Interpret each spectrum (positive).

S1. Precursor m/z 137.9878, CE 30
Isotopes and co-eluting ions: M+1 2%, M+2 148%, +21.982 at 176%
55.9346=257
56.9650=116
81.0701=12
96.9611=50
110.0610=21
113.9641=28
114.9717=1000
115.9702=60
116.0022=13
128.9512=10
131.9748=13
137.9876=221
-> Likely inorganic or metal-containing ion. RT 2.4 min.

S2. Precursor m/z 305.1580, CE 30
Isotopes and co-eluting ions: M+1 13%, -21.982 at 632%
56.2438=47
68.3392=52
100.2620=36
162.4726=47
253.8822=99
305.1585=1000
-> The ion is C12H26NaO7+. Another ion of the same compound would help confirm this. RT 2.4 min.

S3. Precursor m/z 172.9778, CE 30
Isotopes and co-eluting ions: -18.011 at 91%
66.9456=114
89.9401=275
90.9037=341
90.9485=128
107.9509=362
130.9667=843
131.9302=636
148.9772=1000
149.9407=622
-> Likely inorganic or metal-containing ion. RT 2.4 min.

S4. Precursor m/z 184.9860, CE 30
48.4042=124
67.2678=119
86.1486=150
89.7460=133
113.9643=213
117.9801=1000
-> Likely inorganic or metal-containing ion. This scan alone may not settle the call. The spectrum may be mixed. RT 2.4 min.

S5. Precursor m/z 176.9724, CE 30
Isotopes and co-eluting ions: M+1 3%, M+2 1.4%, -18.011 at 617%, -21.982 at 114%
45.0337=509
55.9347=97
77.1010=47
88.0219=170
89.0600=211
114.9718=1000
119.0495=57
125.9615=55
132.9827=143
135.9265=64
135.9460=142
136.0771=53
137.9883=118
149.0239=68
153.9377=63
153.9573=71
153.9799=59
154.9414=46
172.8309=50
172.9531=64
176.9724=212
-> Likely inorganic or metal-containing ion. RT 2.4 min.

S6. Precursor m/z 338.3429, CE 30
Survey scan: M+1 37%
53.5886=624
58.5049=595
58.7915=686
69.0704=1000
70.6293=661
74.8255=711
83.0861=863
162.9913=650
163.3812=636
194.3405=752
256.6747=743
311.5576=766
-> Fragment formulas: 83.0861 C6H11+, 69.0704 C5H9+. The ion is C22H44NO+. Much of the strong signal is not assigned to this ion. RT 2.4 min.

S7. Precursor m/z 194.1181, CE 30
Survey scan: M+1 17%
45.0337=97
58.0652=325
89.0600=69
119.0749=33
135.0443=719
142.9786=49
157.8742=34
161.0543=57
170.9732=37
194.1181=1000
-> Losses from the precursor: C3H9N to 135.0443. Assigned ions: 135.0443 C8H7O2+, 58.0652 C3H8N+. [M]+ of C11H16NO2; best candidate, uncertain: (4-carboxyphenyl)methyl-trimethylazanium, C[N+](C)(C)Cc1ccc(C(=O)O)cc1. RT 2.5 min.
Ranked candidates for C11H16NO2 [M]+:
  (4-carboxyphenyl)methyl-trimethylazanium, C[N+](C)(C)Cc1ccc(C(=O)O)cc1 (55%)
  (3-carboxyphenyl)methyl-trimethylazanium, C[N+](C)(C)Cc1cccc(C(=O)O)c1 (6%)
  not listed (39%)

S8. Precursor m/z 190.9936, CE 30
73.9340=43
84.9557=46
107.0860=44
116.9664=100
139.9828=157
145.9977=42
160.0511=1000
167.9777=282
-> Likely inorganic or metal-containing ion. This scan alone may not settle the call. RT 2.5 min.

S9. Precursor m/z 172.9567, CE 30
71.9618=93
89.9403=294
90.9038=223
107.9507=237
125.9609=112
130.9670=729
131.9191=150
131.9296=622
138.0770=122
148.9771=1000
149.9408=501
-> Likely inorganic or metal-containing ion. The spectrum may be mixed. RT 2.5 min.

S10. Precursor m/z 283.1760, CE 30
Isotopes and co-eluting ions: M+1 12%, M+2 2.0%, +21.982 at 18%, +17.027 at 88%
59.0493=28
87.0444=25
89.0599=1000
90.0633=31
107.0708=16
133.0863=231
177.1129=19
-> Peaks explained: 133.0863 C6H13O3+, 89.0599 C4H9O2+. [M+H]+ of C12H26O7, probably Hexaethylene glycol, OCCOCCOCCOCCOCCOCCO. Likely class: Organooxygen compounds. RT 2.5 min.
Ranked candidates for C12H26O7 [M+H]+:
  Hexaethylene glycol, OCCOCCOCCOCCOCCOCCO (83%)
  not listed (17%)

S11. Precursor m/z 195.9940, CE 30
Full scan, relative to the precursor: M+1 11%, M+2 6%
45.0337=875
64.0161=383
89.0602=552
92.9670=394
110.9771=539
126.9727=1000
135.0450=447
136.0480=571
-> Likely inorganic or metal-containing ion. This scan alone may not settle the call. RT 2.5 min.

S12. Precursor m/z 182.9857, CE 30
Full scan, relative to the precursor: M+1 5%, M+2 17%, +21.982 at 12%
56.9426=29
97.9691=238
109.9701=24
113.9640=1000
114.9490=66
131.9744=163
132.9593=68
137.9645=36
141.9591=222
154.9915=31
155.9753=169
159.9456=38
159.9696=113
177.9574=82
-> Likely inorganic or metal-containing ion. RT 2.5 min.

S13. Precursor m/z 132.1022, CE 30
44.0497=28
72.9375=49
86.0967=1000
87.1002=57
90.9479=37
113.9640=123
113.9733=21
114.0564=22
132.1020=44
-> Losses from the precursor: CH2O2 to 86.0967. Tentatively Isoleucine, CCC(C)C(N)C(=O)O or a related isomer (C6H13NO2, [M+H]+). The spectrum may be mixed. RT 2.5 min.
Ranked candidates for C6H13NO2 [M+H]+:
  Isoleucine, CCC(C)C(N)C(=O)O (60%)
  Leucine, CC(C)CC(N)C(=O)O (6%)
  not listed (34%)

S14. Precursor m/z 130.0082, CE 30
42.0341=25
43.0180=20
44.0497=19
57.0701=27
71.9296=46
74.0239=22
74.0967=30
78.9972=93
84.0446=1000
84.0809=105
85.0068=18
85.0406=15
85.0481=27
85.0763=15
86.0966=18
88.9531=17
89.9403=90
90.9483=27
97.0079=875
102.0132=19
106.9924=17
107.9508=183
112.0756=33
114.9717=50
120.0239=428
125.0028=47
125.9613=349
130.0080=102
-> Reads as aluminium adduct ion (AlC3H5NO3+). The spectrum may be mixed. RT 2.5 min.

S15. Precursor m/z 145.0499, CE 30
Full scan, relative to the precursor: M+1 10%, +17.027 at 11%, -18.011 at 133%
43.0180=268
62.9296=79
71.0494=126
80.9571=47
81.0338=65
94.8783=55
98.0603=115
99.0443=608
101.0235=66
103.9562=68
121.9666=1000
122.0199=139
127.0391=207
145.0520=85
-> Losses from the precursor: H2O to 127.0391, CH2O2 to 99.0443, C2H2O3 to 71.0494. Peaks explained: 127.0391 C6H7O3+, 99.0443 C5H7O2+, 43.0180 C2H3O+. The ion is C6H9O4+. Much of the strong signal is not assigned to this ion. RT 2.5 min.

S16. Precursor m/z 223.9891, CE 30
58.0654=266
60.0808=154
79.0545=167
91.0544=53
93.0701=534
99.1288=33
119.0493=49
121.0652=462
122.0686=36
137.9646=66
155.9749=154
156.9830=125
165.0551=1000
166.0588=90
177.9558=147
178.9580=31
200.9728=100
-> No formula scored well. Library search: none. The spectrum may be mixed. RT 2.6 min.

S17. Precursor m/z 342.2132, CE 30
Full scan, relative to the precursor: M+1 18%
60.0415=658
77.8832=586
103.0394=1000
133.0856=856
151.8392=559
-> Best ion formula, uncertain: C14H32NO8+. RT 2.6 min.

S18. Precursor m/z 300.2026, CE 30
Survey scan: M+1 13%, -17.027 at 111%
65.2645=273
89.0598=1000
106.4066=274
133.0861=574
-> Hexaethylene glycol, OCCOCCOCCOCCOCCOCCO; C12H26O7, [M+NH4]+. No standard was run. Likely class: Organooxygen compounds. RT 2.6 min.
Ranked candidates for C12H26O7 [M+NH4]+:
  Hexaethylene glycol, OCCOCCOCCOCCOCCOCCO (92%)
  not listed (8%)

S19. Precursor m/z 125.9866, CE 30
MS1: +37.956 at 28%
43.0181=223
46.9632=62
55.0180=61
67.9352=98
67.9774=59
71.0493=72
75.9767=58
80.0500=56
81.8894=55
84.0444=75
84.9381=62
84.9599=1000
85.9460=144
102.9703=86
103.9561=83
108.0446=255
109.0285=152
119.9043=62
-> Likely inorganic or metal-containing ion. RT 2.6 min.

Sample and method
MS platform: Thermo Orbitrap Exploris 120
Sample metadata: group: thermophile; material: sterilized milk culture; method: positive ion mode; strain: isolate FR1; treatment: thermophilic isolate inoculated, 55 C for 48 hours; chromatography: Reversed phase; ACQUITY UPLC HSS T3 (150 x 2.1mm,1.8um)
Study: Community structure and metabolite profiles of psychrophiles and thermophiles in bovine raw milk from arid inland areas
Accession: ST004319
